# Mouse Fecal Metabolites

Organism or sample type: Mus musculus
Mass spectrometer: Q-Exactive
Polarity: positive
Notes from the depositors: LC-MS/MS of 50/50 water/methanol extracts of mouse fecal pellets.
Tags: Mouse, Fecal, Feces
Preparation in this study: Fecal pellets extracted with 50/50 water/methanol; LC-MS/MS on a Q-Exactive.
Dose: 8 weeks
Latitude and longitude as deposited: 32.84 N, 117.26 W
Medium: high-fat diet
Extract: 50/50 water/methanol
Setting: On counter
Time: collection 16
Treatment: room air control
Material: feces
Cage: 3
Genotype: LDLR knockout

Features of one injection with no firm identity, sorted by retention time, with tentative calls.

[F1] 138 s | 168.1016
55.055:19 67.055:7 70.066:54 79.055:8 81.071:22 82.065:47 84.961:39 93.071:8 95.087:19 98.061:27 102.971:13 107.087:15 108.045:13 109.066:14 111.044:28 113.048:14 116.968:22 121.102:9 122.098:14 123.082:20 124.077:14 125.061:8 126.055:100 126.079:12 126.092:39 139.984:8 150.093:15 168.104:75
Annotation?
Tentative formulas, best first: C9H14NO2+, score 0.90. If right, neutral C9H13NO2, [M+H]+. Assuming C9H14NO2+: main product ions: 126.092 C7H12NO+, 126.055 C6H8NO2+, 122.098 C8H12N+, 111.044 C6H7O2+, 109.066 C7H9O+, 108.045 C6H6NO+, 107.087 C8H11+, 98.061 C5H8NO+, 95.087 C7H11+, 93.071 C7H9+, 82.065 C5H8N+, 81.071 C6H9+, 79.055 C6H7+, 70.066 C4H8N+, 67.055 C5H7+, 55.055 C4H7+. Precursor loses C2H2O to 126.092, C3H6 to 126.055.

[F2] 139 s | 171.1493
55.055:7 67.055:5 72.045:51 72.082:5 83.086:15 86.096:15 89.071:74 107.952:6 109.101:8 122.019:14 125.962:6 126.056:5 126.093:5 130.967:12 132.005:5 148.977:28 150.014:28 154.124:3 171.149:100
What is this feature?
[M+H]+ of C9H18N2O; best candidate, uncertain: 3-Cyclohexyl-1,1-dimethylurea, CN(C)C(=O)NC1CCCCC1.
Assigned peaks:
- 171.149 C9H19N2O+ (precursor)
- 109.101 C8H13+
- 89.071 C3H9N2O+
- 86.096 C5H12N+
- 83.086 C6H11+
- 72.082 C4H10N+
- 72.045 C3H6NO+
- 67.055 C5H7+
- 55.055 C4H7+
Possible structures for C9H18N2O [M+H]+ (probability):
- 3-Cyclohexyl-1,1-dimethylurea, CN(C)C(=O)NC1CCCCC1 0.61
- other 0.39

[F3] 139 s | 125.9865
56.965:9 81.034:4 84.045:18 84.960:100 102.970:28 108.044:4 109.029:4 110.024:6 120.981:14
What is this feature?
Likely calcium adduct ion: CaC3H4NO2+.

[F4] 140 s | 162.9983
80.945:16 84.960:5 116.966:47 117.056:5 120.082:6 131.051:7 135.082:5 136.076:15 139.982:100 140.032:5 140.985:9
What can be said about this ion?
Likely inorganic or metal-containing ion.

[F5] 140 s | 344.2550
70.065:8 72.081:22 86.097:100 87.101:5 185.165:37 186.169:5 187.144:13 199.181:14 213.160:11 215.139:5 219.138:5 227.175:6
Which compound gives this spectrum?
[M+H]+ of C17H33N3O4; a weak lead is Val-Leu-Ile, CCC(C)C(NC(=O)C(CC(C)C)NC(=O)C(N)C(C)C)C(=O)O or something close to it. Class: Polypeptides.
Assigned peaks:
- 227.175 C12H23N2O2+
- 219.138 C14H19O2+
- 215.139 C10H19N2O3+
- 213.160 C11H21N2O2+
- 199.181 C11H23N2O+
- 187.144 C9H19N2O2+
- 185.165 C10H21N2O+
- 86.097 C5H12N+
- 72.081 C4H10N+
- 70.065 C4H8N+
Possible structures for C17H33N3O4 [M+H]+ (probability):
- Val-Ile-Ile, CCC(C)C(NC(=O)C(NC(=O)C(N)C(C)C)C(C)CC)C(=O)O 0.06
- Val-Ile-Leu, CCC(C)C(NC(=O)C(N)C(C)C)C(=O)NC(CC(C)C)C(=O)O 0.04
- Val-Leu-Ile, CCC(C)C(NC(=O)C(CC(C)C)NC(=O)C(N)C(C)C)C(=O)O 0.03
- other 0.87

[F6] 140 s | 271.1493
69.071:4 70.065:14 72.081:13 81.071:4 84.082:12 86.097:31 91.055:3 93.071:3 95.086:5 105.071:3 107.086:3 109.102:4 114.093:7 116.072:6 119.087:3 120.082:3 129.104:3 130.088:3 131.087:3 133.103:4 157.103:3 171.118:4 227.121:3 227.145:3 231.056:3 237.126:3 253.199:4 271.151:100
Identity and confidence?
Low-mass fragments fit 120.082 C8H10N+, 119.087 C9H11+, 109.102 C8H13+, 107.086 C8H11+, 105.071 C8H9+, 95.086 C7H11+, 93.071 C7H9+, 91.055 C7H7+, 86.097 C5H12N+, 84.082 C5H10N+, 81.071 C6H9+, 72.081 C4H10N+, 70.065 C4H8N+, 69.071 C5H9+. Often a marker: 86.097 (leucine or isoleucine immonium), 84.082 (lysine or pipecolate immonium), 70.065 (proline immonium); isomers are possible.

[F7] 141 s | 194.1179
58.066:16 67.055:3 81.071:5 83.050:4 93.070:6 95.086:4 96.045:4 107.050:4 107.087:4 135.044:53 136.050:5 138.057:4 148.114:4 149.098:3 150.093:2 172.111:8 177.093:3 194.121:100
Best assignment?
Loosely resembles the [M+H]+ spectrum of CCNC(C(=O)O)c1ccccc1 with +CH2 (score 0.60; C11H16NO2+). Tentative formulas, best first: C11H16NO2+, score 0.85. If right, neutral C11H15NO2, [M+H]+. Assuming C11H16NO2+: assigned ions: 135.044 C8H7O2+, 107.087 C8H11+, 107.050 C7H7O+, 96.045 C5H6NO+, 95.086 C7H11+, 93.070 C7H9+, 83.050 C5H7O+, 81.071 C6H9+, 67.055 C5H7+, 58.066 C3H8N+. Precursor loses C3H9N to 135.044.

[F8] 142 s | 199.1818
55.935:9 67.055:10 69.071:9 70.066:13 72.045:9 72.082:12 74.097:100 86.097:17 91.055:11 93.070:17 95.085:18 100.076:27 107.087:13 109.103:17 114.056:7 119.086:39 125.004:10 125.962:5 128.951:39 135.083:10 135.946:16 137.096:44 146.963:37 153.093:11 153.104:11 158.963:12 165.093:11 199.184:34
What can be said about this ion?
Composition C11H23N2O+; not identified further. A better scan would help confirm this.

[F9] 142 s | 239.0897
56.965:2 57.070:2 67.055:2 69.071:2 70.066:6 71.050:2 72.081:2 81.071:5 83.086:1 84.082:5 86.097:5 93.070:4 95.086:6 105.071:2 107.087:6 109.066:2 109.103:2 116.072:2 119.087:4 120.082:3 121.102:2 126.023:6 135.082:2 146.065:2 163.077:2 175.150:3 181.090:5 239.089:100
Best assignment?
Low-mass fragments fit 120.082 C8H10N+, 116.072 C5H10NO2+, 109.066 C7H9O+, 107.087 C8H11+, 95.086 C7H11+, 93.070 C7H9+, 86.097 C5H12N+, 84.082 C5H10N+, 83.086 C6H11+, 81.071 C6H9+, 72.081 C4H10N+, 71.050 C4H7O+, 70.066 C4H8N+, 69.071 C5H9+, 67.055 C5H7+, 57.070 C4H9+. Often a marker: 120.082 (phenylalanine immonium), 86.097 (leucine or isoleucine immonium), 84.082 (lysine or pipecolate immonium); isomers are possible.

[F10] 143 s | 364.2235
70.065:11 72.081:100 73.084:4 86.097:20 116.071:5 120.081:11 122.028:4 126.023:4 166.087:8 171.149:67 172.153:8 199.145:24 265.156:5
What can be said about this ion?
Likely Val-Val-Phe, CC(C)C(N)C(=O)NC(C(=O)NC(Cc1ccccc1)C(=O)O)C(C)C or a close isomer (C19H29N3O4, [M+H]+). Class: Polypeptides.
Assigned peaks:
- 265.156 C14H21N2O3+
- 199.145 C10H19N2O2+
- 171.149 C9H19N2O+
- 166.087 C9H12NO2+
- 120.081 C8H10N+
- 116.071 C5H10NO2+
- 86.097 C5H12N+
- 72.081 C4H10N+
- 70.065 C4H8N+
Possible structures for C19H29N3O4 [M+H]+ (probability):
- Val-Val-Phe, CC(C)C(N)C(=O)NC(C(=O)NC(Cc1ccccc1)C(=O)O)C(C)C 0.74
- other 0.26

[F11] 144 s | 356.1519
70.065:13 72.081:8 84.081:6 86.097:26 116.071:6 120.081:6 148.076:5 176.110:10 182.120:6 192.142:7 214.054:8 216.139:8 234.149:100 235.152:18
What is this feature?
Tentative formulas, best first: C17H26NO5S+, score 0.47. Low-mass fragments fit 120.081 C8H10N+, 116.071 C5H10NO2+, 86.097 C5H12N+, 84.081 C5H10N+, 72.081 C4H10N+, 70.065 C4H8N+. Often a marker: 86.097 (leucine or isoleucine immonium); isomers are possible.

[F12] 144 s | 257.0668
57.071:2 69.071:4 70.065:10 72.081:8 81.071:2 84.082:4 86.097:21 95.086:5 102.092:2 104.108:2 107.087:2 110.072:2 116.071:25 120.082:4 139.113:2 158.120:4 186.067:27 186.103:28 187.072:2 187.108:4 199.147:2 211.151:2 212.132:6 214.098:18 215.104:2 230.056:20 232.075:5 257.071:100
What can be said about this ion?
Precursor loses HCN to 230.056. Low-mass fragments fit 116.071 C5H10NO2+, 95.086 C7H11+, 86.097 C5H12N+, 81.071 C6H9+, 70.065 C4H8N+, 69.071 C5H9+, 57.071 C4H9+. Often a marker: 86.097 (leucine or isoleucine immonium), 70.065 (proline immonium); isomers are possible.

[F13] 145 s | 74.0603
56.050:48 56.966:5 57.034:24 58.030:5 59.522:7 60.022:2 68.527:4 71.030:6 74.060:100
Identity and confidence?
Ion C3H8NO+, likely [M+H]+ of C3H7NO; structure open.
Assigned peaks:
- 74.060 C3H8NO+ (precursor)
- 58.030 C2H4NO+
- 57.034 C3H5O+
- 56.050 C3H6N+
Possible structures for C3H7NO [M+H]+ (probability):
- Aminoacetone, CC(=O)CN 0.27
- Propanamide, CCC(N)=O 0.04
- 3-Aminopropanal, NCCC=O 0.03
- other 0.66

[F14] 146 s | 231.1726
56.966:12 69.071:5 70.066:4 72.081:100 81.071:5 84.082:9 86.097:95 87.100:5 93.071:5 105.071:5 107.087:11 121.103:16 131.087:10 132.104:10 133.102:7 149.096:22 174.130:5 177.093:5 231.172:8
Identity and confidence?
Low-mass fragments fit 84.082 C5H10N+.

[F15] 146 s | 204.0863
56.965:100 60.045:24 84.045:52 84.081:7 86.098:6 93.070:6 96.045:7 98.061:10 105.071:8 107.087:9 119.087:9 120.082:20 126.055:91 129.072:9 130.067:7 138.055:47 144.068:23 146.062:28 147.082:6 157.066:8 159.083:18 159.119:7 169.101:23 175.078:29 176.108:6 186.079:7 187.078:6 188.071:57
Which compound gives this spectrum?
Composition C8H14NO5+; not identified further. Some main peaks are unassigned, so the spectrum may be mixed.

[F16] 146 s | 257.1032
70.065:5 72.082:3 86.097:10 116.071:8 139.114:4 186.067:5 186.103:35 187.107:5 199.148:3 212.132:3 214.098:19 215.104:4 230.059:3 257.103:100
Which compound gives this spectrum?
[M+H]+ of C13H12N4O2, probably Lumiflavin, Cc1cc2nc3c(O)nc(=O)nc-3n(C)c2cc1C. Class: Pteridines and derivatives.
Assigned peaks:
- 257.103 C13H13N4O2+ (precursor)
- 214.098 C12H12N3O+
- 186.103 C11H12N3+
- 186.067 C10H8N3O+
- 70.065 C4H8N+
Possible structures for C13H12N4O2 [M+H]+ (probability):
- Lumiflavin, Cc1cc2nc3c(O)nc(=O)nc-3n(C)c2cc1C 0.77
- other 0.23

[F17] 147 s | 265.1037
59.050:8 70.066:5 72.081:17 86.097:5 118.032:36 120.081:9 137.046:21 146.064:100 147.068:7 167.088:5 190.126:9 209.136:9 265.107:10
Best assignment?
Tentative formulas, best first: C10H21N2O2S2+, score 0.45. Low-mass fragments fit 72.081 C4H10N+, 59.050 C3H7O+.

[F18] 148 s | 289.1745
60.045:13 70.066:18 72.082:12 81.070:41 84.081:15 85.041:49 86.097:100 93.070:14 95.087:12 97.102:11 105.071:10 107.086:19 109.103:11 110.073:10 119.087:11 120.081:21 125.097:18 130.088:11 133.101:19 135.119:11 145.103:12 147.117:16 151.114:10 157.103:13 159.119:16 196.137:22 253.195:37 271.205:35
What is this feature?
Precursor loses C8H13NO5 to 86.097. Low-mass fragments fit 147.117 C11H15+, 133.101 C10H13+, 125.097 C8H13O+, 120.081 C8H10N+, 107.086 C8H11+, 105.071 C8H9+, 97.102 C7H13+, 95.087 C7H11+, 93.070 C7H9+, 86.097 C5H12N+, 85.041 C3H5N2O+, 84.081 C5H10N+, 81.070 C6H9+, 72.082 C4H10N+, 70.066 C4H8N+, 60.045 C2H6NO+. Often a marker: 120.081 (phenylalanine immonium), 86.097 (leucine or isoleucine immonium), 84.081 (lysine or pipecolate immonium); isomers are possible.

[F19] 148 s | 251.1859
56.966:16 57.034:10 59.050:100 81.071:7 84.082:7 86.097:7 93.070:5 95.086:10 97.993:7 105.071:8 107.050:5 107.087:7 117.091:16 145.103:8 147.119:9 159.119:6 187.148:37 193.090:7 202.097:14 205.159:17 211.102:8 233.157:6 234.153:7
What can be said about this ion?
Ion C12H27O5+, likely [M+H]+ of C12H26O5; structure open. Class: Organooxygen compounds.
Assigned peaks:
- 117.091 C6H13O2+
- 107.087 C8H11+
- 107.050 C7H7O+
- 95.086 C7H11+
- 93.070 C7H9+
- 81.071 C6H9+
- 59.050 C3H7O+
- 57.034 C3H5O+
Possible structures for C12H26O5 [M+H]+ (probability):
- Tetrapropylene glycol, CC(O)COC(C)COC(C)COC(C)CO 0.47
- CC(O)COC(C)COCC(C)OCC(C)O 0.04
- other 0.49
